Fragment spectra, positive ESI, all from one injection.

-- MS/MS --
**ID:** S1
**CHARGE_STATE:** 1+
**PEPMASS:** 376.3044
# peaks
79.0541 / 2
81.0697 / 3
83.0854 / 14 <C6H11+>
89.0594 / 32
91.0539 / 2
93.0696 / 13 <C7H9+>
95.0852 / 35 <C7H11+>
97.0645 / 8 <C6H9O+>
97.1007 / 2
105.0696 / 2
107.0851 / 28 <C8H11+>
109.1008 / 24 <C8H13+>
111.0801 / 3
119.0851 / 5 <C9H11+>
121.1007 / 23 <C9H13+>
123.1163 / 3
125.0957 / 5 <C8H13O+>
133.0854 / 16
135.1163 / 100 <C10H15+>
137.0957 / 2
149.1320 / 12 <C11H17+>
151.0960 / 62 <C6H15O4+>
151.1474 / 2
153.1268 / 21 <C10H17O+>
167.1421 / 1
191.1786 / 34 <C14H23+>
209.1893 / 7
C20H42NO5+; most likely C20H38O5 as [M+NH4]+. No structure assigned. Estimated probability 0.89. Eluted at 578 s.

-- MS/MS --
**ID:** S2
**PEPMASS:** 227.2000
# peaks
81.0697 / 20 <C6H9+>
83.0854 / 23 <C6H11+>
84.9596 / 4
85.0646 / 16 <C5H9O+>
90.9764 / 100
93.0696 / 9 <C7H9+>
95.0852 / 79 <C7H11+>
97.0645 / 2
97.1009 / 9 <C7H13+>
99.0802 / 12 <C6H11O+>
102.9702 / 2
107.0853 / 25 <C8H11+>
109.1009 / 83 <C8H13+>
111.0803 / 3
111.1169 / 3
113.0957 / 6 <C7H13O+>
115.9643 / 1
116.1067 / 2
121.1008 / 42 <C9H13+>
123.1164 / 31 <C9H15+>
125.0958 / 2
127.1115 / 7 <C8H15O+>
135.1163 / 42
139.1113 / 8 <C9H15O+>
149.1321 / 50 <C11H17+>
151.1477 / 80 <C11H19+>
153.1278 / 5
158.9514 / 2
158.9631 / 13
161.9694 / 3
163.0017 / 5
165.1639 / 3
167.1427 / 2
186.1846 / 18
191.1787 / 64 <C14H23+>
227.2001 / 9 <C14H27O2+ precursor>
C14H27O2+; most likely C14H26O2 as [M+H]+. No structure assigned. Estimated probability 0.96. Eluted at 582 s.

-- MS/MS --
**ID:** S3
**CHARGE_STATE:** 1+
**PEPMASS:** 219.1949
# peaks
82.9450 / 1
83.0853 / 14 <C6H11+>
89.0594 / 100
101.0957 / 28 <C6H13O+>
107.0698 / 20 <C4H11O3+>
130.0858 / 1
142.1224 / 2
145.1218 / 9 <C8H17O2+>
163.1323 / 6 <C8H19O3+>
219.1951 / 2 <C12H27O3+ precursor>
[M+H]+ of C12H26O3, probably 1-[2-(2-butoxyethoxy)ethoxy]butane, CCCCOCCOCCOCCCC. Class: Organooxygen compounds. Estimated probability 0.72. Eluted at 593 s.
Possible structures for C12H26O3 [M+H]+ (probability): 1-[2-(2-butoxyethoxy)ethoxy]butane, CCCCOCCOCCOCCCC, p=72%; other, p=28%

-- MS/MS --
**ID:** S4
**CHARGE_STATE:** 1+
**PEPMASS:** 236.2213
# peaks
83.0854 / 12 <C6H11+>
89.0594 / 100
101.0957 / 34 <C6H13O+>
107.0699 / 23 <C4H11O3+>
130.0857 / 1
142.1219 / 2
145.1217 / 37
159.0646 / 3
163.1323 / 24 <C8H19O3+>
219.1948 / 41 <C12H27O3+>
[M+NH4]+ of C12H26O3, probably 1-[2-(2-butoxyethoxy)ethoxy]butane, CCCCOCCOCCOCCCC. Class: Organooxygen compounds. Estimated probability 0.80. Eluted at 593 s.
Possible structures for C12H26O3 [M+NH4]+ (probability): 1-[2-(2-butoxyethoxy)ethoxy]butane, CCCCOCCOCCOCCCC, p=80%; other, p=20%

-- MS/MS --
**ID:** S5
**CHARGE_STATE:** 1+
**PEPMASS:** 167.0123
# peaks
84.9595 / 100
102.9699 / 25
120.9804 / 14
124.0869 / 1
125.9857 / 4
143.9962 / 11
Likely inorganic or metal-containing ion. Estimated probability 0.80. Eluted at 594 s.

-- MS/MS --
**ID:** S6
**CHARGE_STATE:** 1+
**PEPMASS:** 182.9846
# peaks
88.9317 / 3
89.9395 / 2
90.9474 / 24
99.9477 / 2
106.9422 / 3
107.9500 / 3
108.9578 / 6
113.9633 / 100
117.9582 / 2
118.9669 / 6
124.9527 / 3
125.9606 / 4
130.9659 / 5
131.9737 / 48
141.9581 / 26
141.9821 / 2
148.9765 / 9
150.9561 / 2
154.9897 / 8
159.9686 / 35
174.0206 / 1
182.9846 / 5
Reads as iron adduct ion (FeC5H7N2O2+). Estimated probability 0.91. Eluted at 598 s.

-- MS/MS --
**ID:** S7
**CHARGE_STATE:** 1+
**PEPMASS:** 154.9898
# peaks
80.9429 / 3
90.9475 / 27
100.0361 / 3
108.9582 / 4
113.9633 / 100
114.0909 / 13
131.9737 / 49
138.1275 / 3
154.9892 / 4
Likely inorganic or metal-containing ion. Estimated probability 0.80. Eluted at 603 s.

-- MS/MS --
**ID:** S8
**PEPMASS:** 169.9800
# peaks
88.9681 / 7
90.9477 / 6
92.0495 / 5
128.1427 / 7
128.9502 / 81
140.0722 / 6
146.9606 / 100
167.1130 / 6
Likely inorganic or metal-containing ion. Estimated probability 0.80. Eluted at 606 s.

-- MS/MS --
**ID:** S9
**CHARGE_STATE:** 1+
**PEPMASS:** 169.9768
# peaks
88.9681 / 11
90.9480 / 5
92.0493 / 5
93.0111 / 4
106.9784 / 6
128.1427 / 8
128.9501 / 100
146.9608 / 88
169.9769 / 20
Likely inorganic or metal-containing ion. Estimated probability 0.80. Eluted at 612 s.

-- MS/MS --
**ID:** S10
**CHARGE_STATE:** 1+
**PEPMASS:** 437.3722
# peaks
79.0541 / 7 <C6H7+>
81.0698 / 36 <C6H9+>
83.0853 / 4 <C6H11+>
91.0538 / 4 <C7H7+>
93.0695 / 18 <C7H9+>
95.0852 / 42 <C7H11+>
97.1006 / 4 <C7H13+>
105.0697 / 9 <C8H9+>
107.0853 / 16 <C8H11+>
109.1008 / 21 <C8H13+>
119.0851 / 22 <C9H11+>
121.1006 / 26 <C9H13+>
123.1161 / 4 <C9H15+>
131.0854 / 13 <C10H11+>
133.1003 / 14 <C10H13+>
135.1163 / 20 <C10H15+>
145.1004 / 20 <C11H13+>
147.1159 / 15 <C11H15+>
149.1319 / 10 <C11H17+>
159.1168 / 13 <C12H15+>
161.1317 / 3
171.1164 / 4
173.1321 / 9 <C13H17+>
187.1474 / 4
259.2049 / 7
262.2156 / 4 <C17H28NO+>
276.2304 / 10 <C18H30NO+>
357.3144 / 7 <C25H41O+>
367.2975 / 25
384.3247 / 55 <C26H42NO+>
385.3088 / 100
402.3355 / 91 <C26H44NO2+>
403.3191 / 33
419.3624 / 14 <C26H47N2O2+>
420.3458 / 29 <C26H46NO3+>
437.3731 / 35 <C26H49N2O3+ precursor>
Best ion formula, uncertain: C26H49N2O3+. This scan alone may not settle the call. Estimated probability 0.89. Eluted at 616 s.

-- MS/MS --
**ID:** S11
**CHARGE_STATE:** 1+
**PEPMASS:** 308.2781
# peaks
85.1010 / 16 <C6H13+>
89.0594 / 80
99.1163 / 1
107.0699 / 7 <C4H11O3+>
133.0854 / 13
151.0959 / 100 <C6H15O4+>
291.2517 / 3
[M+NH4]+ of C16H34O4; a weak lead is 2-[2-(2-decoxyethoxy)ethoxy]ethanol, CCCCCCCCCCOCCOCCOCCO or something close to it. Class: Organooxygen compounds. Estimated probability 0.56. Eluted at 619 s.
Possible structures for C16H34O4 [M+NH4]+ (probability): 2-[2-(2-decoxyethoxy)ethoxy]ethanol, CCCCCCCCCCOCCOCCOCCO, p=56%; 2-[2-[2-(8-methylnonoxy)ethoxy]ethoxy]ethanol, CC(C)CCCCCCCOCCOCCOCCO, p=11%; other, p=33%

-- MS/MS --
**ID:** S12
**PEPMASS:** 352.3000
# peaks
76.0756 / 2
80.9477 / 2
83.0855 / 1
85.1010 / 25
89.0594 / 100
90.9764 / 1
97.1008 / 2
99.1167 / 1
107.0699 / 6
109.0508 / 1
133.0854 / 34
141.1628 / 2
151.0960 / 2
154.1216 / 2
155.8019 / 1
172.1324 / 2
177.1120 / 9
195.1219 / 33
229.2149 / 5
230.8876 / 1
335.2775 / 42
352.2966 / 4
No confident match or formula. Eluted at 620 s.

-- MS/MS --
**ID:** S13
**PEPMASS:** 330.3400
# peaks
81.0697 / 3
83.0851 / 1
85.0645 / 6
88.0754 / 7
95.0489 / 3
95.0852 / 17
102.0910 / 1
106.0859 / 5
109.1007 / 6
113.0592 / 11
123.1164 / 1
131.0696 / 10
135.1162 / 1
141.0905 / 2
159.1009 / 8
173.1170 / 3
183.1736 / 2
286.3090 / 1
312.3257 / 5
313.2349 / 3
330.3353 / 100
Not annotated. Eluted at 621 s.

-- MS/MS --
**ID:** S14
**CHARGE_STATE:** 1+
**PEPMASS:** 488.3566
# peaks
80.9473 / 3
82.9283 / 3
87.0438 / 13 <C4H7O2+>
89.0595 / 100
90.9764 / 4
93.0696 / 5 <C7H9+>
121.0643 / 65 <C8H9O+>
127.0877 / 3
133.0855 / 74
147.0803 / 16 <C10H11O+>
165.0906 / 50 <C10H13O2+>
177.1113 / 18
209.1166 / 15 <C12H17O3+>
233.1893 / 31 <C16H25O+>
266.9245 / 3
268.0808 / 3
277.2149 / 39
315.1781 / 3
321.2404 / 5
359.2051 / 71 <C18H31O7+>
471.3300 / 39 <C26H47O7+>
[M+NH4]+ of C26H46O7, probably CC(C)(C)CC(C)(C)c1ccc(OCCOCCOCCOCCOCCOCCO)cc1. Class: Benzene and substituted derivatives. Estimated probability 0.77. Eluted at 623 s.
Possible structures for C26H46O7 [M+NH4]+ (probability): CC(C)(C)CC(C)(C)c1ccc(OCCOCCOCCOCCOCCOCCO)cc1, p=77%; other, p=23%

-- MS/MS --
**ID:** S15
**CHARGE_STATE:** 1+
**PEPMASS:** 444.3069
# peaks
83.0854 / 19 <C6H11+>
89.0594 / 6 <C4H9O2+>
98.9838 / 12 <H4O4P+>
101.0957 / 29 <C6H13O+>
121.0644 / 5 <C8H9O+>
124.9994 / 4 <C2H6O4P+>
133.0855 / 4 <C6H13O3+>
143.0098 / 13 <C2H8O5P+>
165.0901 / 4 <C10H13O2+>
199.0721 / 100 <C6H16O5P+>
209.1167 / 2
225.0877 / 2
233.1886 / 1
243.0982 / 3
277.2150 / 1
299.1602 / 82 <C12H28O6P+>
315.1789 / 9
399.2490 / 44 <C18H40O7P+>
427.3024 / 2
C20H47NO7P+; most likely C20H43O7P as [M+NH4]+. No structure assigned. Estimated probability 0.84. Eluted at 624 s.
Possible structures for C20H43O7P [M+NH4]+ (probability): CCCCCCOCCOP(=O)(OCCOCCCC)OCCOCCCC (in silico), p=10%; other, p=90%

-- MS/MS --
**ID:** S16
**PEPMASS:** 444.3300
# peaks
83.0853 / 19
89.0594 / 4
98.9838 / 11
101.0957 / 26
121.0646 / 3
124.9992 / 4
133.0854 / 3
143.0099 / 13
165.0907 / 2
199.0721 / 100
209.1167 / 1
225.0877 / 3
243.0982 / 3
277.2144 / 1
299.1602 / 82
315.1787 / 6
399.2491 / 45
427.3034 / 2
C24H46NO6+; most likely C24H42O6 as [M+NH4]+. No structure assigned. Much of the strong signal is not assigned to this ion. Eluted at 624 s.

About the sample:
Acquired on: Q Exactive
Study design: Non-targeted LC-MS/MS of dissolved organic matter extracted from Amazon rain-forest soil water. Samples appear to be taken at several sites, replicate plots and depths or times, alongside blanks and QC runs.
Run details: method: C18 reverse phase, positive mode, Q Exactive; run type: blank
Study: Soil DOM
